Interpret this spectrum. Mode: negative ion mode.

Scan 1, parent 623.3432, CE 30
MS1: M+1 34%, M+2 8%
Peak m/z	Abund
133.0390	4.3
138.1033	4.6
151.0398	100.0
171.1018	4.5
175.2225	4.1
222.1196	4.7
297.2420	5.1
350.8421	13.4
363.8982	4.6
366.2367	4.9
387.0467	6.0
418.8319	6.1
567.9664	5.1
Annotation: Tentative composition C33H51O11-. Retention 356 s.
Peaks: 297.2420 = C18H33O3-; 171.1018 = C9H15O3-; 151.0398 = C8H7O3-

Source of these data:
Species: Helicoverpa armigera
MS platform: Thermo Fusion Tribrid Orbitrap
Medium: artificial diet
Method: negative mode
Treatment: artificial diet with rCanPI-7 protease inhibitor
Material: whole larvae
Time: early response (0.5-6 h)
Run details: sample source: Early
Study: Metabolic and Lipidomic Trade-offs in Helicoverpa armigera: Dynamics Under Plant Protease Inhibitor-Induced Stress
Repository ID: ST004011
